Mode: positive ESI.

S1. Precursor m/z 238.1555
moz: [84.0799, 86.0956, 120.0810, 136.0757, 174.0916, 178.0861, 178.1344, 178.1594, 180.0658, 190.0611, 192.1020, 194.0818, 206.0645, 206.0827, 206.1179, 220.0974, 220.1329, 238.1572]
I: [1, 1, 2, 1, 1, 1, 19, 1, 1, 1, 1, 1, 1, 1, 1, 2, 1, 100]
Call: Losses from the precursor: C2H4O2 to 178.1344. Candidate ion formulas, none certain: C12H20N3O2+, score 0.56. Under C12H20N3O2+: main product ions: 192.1020 C11H14NO2+, 178.1344 C10H16N3+, 178.0861 C10H12NO2+, 174.0916 C11H12NO+, 120.0810 C8H10N+, 86.0956 C5H12N+. RT 219 s.

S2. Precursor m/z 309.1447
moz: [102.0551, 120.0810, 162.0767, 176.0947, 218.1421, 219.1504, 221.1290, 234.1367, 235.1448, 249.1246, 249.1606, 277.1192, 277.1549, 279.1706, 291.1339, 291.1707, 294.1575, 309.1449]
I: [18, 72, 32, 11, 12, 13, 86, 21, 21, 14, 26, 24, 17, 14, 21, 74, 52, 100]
label: ["C4H8NO2+", "C8H10N+", "C6H12NO4+", "C10H12N2O+•", "C13H18N2O+•", "C13H19N2O+ (C2H2O4 lost)", "C12H17N2O2+ (C3H4O3 lost)", "C13H18N2O2+•", "C13H19N2O2+ (C2H2O3 lost)", "C13H17N2O3+ (C2H4O2 lost)", null, "C14H17N2O4+ (CH4O lost)", null, null, "C15H19N2O4+ (H2O lost)", null, null, "precursor"]
Call: Ion C15H21N2O5+, likely [M+H]+ of C15H20N2O5; structure open. Estimated probability 0.84. RT 233 s.

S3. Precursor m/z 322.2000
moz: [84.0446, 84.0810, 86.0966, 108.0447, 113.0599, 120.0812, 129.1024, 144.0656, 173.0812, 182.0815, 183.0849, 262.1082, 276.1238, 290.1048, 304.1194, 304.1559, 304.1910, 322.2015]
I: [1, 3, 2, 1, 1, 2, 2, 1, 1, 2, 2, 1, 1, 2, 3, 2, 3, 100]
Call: Low-mass fragments fit 173.0812 C8H13O4+, 144.0656 C6H10NO3+, 129.1024 C6H13N2O+, 120.0812 C8H10N+, 113.0599 C6H9O2+, 108.0447 C6H6NO+, 86.0966 C5H12N+, 84.0810 C5H10N+, 84.0446 C4H6NO+. Often a marker: 120.0812 (phenylalanine immonium), 86.0966 (leucine or isoleucine immonium), 84.0810 (lysine or pipecolate immonium); isomers are possible. RT 234 s.

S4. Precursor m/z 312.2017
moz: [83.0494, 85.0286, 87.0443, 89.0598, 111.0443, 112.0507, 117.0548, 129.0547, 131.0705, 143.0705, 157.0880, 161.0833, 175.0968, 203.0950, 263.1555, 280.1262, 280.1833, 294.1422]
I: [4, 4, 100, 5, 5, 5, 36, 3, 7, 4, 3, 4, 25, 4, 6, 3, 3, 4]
label: ["C5H7O+", "C4H5O2+", "C4H7O2+", "C4H9O2+", "C6H7O2+", null, "C5H9O3+", null, "C6H11O3+", "C7H11O3+", null, null, null, null, null, null, null, null]
Call: Ion C13H30NO7+, likely [M+NH4]+ of C13H26O7; structure open. Estimated probability 0.89. RT 239 s.

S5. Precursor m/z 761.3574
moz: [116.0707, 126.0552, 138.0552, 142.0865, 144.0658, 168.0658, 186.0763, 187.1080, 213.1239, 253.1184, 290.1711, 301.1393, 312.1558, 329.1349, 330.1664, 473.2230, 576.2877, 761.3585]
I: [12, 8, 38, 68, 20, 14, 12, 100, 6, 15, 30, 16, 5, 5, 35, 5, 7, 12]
label: ["C5H10NO2+", "C6H8NO2+", "C7H8NO2+", "C7H12NO2+", "C6H10NO3+", "C8H10NO3+", "C8H12NO4+", "C8H15N2O3+", "C10H17N2O3+", "C12H17N2O4+", "C12H24N3O5+", "C13H21N2O6+", "C14H22N3O5+", "C14H21N2O7+", "C14H24N3O6+", "C19H37O13+", null, "precursor"]
Call: Tentative composition C32H53N6O15+. Estimated probability 0.75. RT 231 s.

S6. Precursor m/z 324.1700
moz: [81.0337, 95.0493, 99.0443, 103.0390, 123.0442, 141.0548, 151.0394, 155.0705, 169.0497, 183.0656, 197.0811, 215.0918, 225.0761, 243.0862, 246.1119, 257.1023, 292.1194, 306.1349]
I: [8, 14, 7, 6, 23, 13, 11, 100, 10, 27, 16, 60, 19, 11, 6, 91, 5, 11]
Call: Low-mass fragments fit 123.0442 C7H7O2+, 103.0390 C4H7O3+, 99.0443 C5H7O2+, 95.0493 C6H7O+, 81.0337 C5H5O+. RT 228 s.

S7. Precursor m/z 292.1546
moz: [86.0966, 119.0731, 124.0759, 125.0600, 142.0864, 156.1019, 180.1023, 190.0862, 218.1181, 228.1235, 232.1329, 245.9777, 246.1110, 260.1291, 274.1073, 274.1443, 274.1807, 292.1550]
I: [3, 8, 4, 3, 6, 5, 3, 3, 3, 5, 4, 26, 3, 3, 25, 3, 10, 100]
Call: Tentative composition C16H22NO4+. RT 234 s.

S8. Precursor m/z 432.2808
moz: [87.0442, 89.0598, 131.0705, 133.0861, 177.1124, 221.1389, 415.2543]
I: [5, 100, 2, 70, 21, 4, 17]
label: ["C4H7O2+", "C4H9O2+", null, "C6H13O3+", "C8H17O4+", null, "C18H39O10+ (NH3 lost)"]
Call: [M+NH4]+ of C18H38O10, probably Nonaethylene glycol, OCCOCCOCCOCCOCCOCCOCCOCCOCCO. Estimated probability 0.88. RT 230 s.
Chance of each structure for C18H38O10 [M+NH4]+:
- Nonaethylene glycol, OCCOCCOCCOCCOCCOCCOCCOCCOCCO, p=88%
- none of these, p=12%

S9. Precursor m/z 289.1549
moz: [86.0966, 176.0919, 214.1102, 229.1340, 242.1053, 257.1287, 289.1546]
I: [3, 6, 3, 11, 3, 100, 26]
label: [null, null, null, "C14H17N2O+ (C2H4O2 lost)", null, "C15H17N2O2+ (CH4O lost)", "precursor"]
Call: [M+H]+ of C16H20N2O3; best candidate, uncertain: COC(=O)c1ccc(C)cc1C1=NC(C)(C(C)C)C(=O)N1. Estimated probability 0.62. RT 219 s.
Chance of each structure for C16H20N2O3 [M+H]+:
- COC(=O)c1ccc(C)cc1C1=NC(C)(C(C)C)C(=O)N1, p=62%
- Imazamethabenz methyl (meta), COC(=O)c1cc(C)ccc1C1=NC(C)(C(C)C)C(=O)N1, p=16%
- Rollipyrrole, C=CC1=C(C)C(=O)NC1(C=C1NC(=O)C(CC)=C1C)OC, p=6%
- CCC1=C(C)C(=O)NC1=Cc1[nH]c(C)c(C(=O)OC)c1C, p=4%
- none of these, p=12%

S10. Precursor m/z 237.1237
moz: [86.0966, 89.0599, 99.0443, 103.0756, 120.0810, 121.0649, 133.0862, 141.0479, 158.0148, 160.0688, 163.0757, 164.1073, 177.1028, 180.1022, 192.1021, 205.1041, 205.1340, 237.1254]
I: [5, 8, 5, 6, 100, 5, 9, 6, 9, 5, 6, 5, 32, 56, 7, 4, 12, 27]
label: ["C5H12N+", null, "C5H7O2+", "C5H11O2+", "C8H10N+", "C8H9O+", null, null, null, null, "C10H11O2+ (C2H6N2O lost)", "C10H14NO+ (C2H3NO2 lost)", "C10H13N2O+ (C2H4O2 lost)", "C10H14NO2+ (C2H3NO lost)", "C11H14NO2+ (CH3NO lost)", null, null, "precursor"]
Call: [M+H]+ of C12H16N2O3; a weak lead is methyl (2S)-2-[(2-aminoacetyl)amino]-3-phenylpropanoate, COC(=O)C(Cc1ccccc1)NC(=O)CN or something close to it. Class: Carboxylic acids and derivatives. Estimated probability 0.52. RT 227 s.
Chance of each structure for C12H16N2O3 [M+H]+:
- methyl (2S)-2-[(2-aminoacetyl)amino]-3-phenylpropanoate, COC(=O)C(Cc1ccccc1)NC(=O)CN, p=52%
- none of these, p=48%

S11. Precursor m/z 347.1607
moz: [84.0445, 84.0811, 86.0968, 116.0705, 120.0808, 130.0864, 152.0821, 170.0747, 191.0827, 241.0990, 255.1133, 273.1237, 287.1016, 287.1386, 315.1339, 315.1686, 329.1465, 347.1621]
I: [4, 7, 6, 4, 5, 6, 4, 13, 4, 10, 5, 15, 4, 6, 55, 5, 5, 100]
label: ["C4H6NO+", "C5H10N+", "C5H12N+", "C5H10NO2+", "C8H10N+", "C6H12NO2+", null, null, "C10H11N2O2+", null, "C15H15N2O2+ (C3H8O3 lost)", "C15H17N2O3+ (C3H6O2 lost)", null, "C16H19N2O3+ (C2H4O2 lost)", "C17H19N2O4+ (CH4O lost)", null, null, "precursor"]
Call: Tentative composition C18H23N2O5+. This scan alone may not settle the call. Estimated probability 0.80. RT 228 s.

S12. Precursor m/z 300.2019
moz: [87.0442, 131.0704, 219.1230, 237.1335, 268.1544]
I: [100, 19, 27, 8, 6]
label: ["C4H7O2+", "C6H11O3+", "C10H19O5+ (C2H11NO2 lost)", "C10H21O6+ (C2H9NO lost)", null]
Call: [M+NH4]+ of C12H26O7; best candidate, uncertain: Hexaethylene glycol, OCCOCCOCCOCCOCCOCCO. Estimated probability 0.61. RT 221 s.
Chance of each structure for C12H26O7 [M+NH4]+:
- Hexaethylene glycol, OCCOCCOCCOCCOCCOCCO, p=61%
- none of these, p=39%

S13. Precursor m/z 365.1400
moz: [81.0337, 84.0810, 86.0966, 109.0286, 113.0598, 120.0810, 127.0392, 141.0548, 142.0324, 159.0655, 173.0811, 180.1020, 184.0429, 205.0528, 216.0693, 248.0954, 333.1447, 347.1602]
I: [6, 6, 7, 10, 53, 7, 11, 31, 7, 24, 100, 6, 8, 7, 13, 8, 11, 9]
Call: Low-mass fragments fit 159.0655 C7H11O4+, 141.0548 C7H9O3+, 127.0392 C6H7O3+, 120.0810 C8H10N+, 113.0598 C6H9O2+, 109.0286 C6H5O2+, 86.0966 C5H12N+, 84.0810 C5H10N+, 81.0337 C5H5O+. RT 233 s.

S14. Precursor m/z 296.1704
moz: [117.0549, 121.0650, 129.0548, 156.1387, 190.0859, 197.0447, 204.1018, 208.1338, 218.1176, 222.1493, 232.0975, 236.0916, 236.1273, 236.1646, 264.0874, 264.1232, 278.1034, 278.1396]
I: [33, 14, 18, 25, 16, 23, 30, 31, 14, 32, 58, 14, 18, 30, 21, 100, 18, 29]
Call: Ion formula C12H26NO7+; adduct and structure open. This scan alone may not settle the call. RT 239 s.

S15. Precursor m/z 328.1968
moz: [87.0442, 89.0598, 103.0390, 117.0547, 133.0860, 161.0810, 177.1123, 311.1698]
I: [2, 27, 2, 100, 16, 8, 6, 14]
label: [null, "C4H9O2+", null, "C5H9O3+", "C6H13O3+", "C7H13O4+", "C8H17O4+", "C13H27O8+ (NH3 lost)"]
Call: [M+NH4]+ of C13H26O8, probably COC(=O)COCCOCCOCCOCCOCCO. Estimated probability 0.73. RT 224 s.
Chance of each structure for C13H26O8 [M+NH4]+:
- COC(=O)COCCOCCOCCOCCOCCO, p=73%
- none of these, p=27%

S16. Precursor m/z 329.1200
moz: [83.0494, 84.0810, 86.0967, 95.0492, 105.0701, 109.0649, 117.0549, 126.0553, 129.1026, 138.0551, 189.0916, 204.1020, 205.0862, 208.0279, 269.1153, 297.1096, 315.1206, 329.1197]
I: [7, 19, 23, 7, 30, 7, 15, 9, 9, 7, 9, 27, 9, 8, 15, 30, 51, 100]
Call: Low-mass fragments fit 129.1026 C6H13N2O+, 126.0553 C6H8NO2+, 117.0549 C5H9O3+, 109.0649 C7H9O+, 105.0701 C8H9+, 95.0492 C6H7O+, 86.0967 C5H12N+, 84.0810 C5H10N+, 83.0494 C5H7O+. Often a marker: 86.0967 (leucine or isoleucine immonium), 84.0810 (lysine or pipecolate immonium); isomers are possible. RT 229 s.

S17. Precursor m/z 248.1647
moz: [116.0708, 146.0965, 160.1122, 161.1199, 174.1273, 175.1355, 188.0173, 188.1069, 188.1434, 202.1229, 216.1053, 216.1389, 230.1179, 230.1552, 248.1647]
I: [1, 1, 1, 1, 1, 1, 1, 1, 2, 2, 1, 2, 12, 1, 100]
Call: Tentative composition C15H22NO2+. RT 223 s.

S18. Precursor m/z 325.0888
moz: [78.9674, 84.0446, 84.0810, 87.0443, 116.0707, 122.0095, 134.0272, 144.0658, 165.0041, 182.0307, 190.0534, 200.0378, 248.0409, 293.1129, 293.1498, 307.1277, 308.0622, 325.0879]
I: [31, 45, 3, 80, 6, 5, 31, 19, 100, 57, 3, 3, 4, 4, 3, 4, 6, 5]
label: ["CH3S2+", "C4H6NO+", null, "C4H7O2+", "C5H10NO2+", "C3H8NS2+", "C4H8NO2S+", "C6H10NO3+", "C5H9O2S2+", "C5H12NO2S2+", null, null, null, null, null, null, "C11H18NO5S2+ (NH3 lost)", "precursor"]
Call: Ion C11H21N2O5S2+, likely [M+H]+ of C11H20N2O5S2; structure open. Class: Carboxylic acids and derivatives. Estimated probability 0.82. RT 232 s.

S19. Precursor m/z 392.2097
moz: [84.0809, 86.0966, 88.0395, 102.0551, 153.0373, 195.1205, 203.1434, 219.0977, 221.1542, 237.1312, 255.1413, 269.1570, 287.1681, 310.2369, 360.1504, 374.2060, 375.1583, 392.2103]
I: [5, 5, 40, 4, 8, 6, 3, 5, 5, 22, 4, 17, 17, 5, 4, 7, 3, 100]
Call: Low-mass fragments fit 102.0551 C4H8NO2+, 88.0395 C3H6NO2+, 86.0966 C5H12N+, 84.0809 C5H10N+. RT 227 s.

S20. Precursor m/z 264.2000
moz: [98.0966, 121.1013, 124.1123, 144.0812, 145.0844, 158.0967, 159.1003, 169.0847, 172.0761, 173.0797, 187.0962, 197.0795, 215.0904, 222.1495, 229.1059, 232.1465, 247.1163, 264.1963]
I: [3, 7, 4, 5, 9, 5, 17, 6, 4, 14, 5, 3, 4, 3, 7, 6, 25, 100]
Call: No annotation. RT 238 s.

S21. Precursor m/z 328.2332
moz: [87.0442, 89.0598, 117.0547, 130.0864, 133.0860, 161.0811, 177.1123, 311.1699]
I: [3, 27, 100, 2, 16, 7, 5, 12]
label: [null, "C4H9O2+", "C5H9O3+", null, "C6H13O3+", "C7H13O4+", "C8H17O4+", null]
Call: Tentative composition C14H34NO7+. Estimated probability 0.54. RT 222 s.

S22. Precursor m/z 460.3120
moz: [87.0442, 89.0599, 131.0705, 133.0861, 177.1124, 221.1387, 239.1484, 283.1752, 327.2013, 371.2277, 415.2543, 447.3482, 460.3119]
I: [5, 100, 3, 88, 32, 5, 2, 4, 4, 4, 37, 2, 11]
label: ["C4H7O2+", "C4H9O2+", null, "C6H13O3+", "C8H17O4+", "C10H21O5+", null, null, "C14H31O8+", null, "C18H39O10+ (C2H7N lost)", null, "precursor"]
Call: [M+NH4]+ of C20H42O10; best candidate, uncertain: PEG-10EO, CCOCCOCCOCCOCCOCCOCCOCCOCCOCCO. Class: Organooxygen compounds. Estimated probability 0.54. RT 231 s.
Chance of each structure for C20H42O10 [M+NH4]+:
- PEG-10EO, CCOCCOCCOCCOCCOCCOCCOCCOCCOCCO, p=54%
- none of these, p=46%

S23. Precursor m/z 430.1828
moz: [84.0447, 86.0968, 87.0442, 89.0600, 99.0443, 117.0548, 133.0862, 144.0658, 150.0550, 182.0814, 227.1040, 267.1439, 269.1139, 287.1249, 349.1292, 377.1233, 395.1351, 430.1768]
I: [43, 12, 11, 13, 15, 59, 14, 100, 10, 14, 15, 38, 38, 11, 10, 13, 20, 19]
label: ["C4H6NO+", "C5H12N+", "C4H7O2+", "C4H9O2+", "C5H7O2+", "C5H9O3+", "C6H13O3+", "C6H10NO3+", "C8H8NO2+", "C9H12NO3+", null, "C11H23O7+", "C12H17N2O5+", "C12H19N2O6+", null, null, null, null]
Call: Tentative composition C18H28N3O9+. Estimated probability 0.54. RT 225 s.

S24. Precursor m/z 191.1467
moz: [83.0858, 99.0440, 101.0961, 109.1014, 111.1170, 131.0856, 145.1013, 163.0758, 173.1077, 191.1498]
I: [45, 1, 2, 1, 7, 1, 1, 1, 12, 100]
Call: Low-mass fragments fit 101.0961 C6H13O+. Candidate ion formulas, none certain: C10H23OS+, score 0.48. RT 235 s.

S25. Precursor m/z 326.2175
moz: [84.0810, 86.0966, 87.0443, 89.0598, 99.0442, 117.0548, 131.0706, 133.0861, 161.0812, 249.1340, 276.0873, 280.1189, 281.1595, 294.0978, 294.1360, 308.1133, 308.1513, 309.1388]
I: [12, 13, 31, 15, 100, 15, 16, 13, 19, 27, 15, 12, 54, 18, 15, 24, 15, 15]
label: [null, null, "C4H7O2+", "C4H9O2+", "C5H7O2+", "C5H9O3+", "C6H11O3+", "C6H13O3+", "C7H13O4+", "C11H21O6+ (C3H11NO lost)", null, null, "C12H25O7+ (C2H7N lost)", null, null, null, null, null]
Call: Ion C14H32NO7+, likely [M+NH4]+ of C14H28O7; structure open. Estimated probability 0.74. RT 230 s.

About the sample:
Source given for the study: environmental samples
Mass spectrometer: Q Exactive
Preparation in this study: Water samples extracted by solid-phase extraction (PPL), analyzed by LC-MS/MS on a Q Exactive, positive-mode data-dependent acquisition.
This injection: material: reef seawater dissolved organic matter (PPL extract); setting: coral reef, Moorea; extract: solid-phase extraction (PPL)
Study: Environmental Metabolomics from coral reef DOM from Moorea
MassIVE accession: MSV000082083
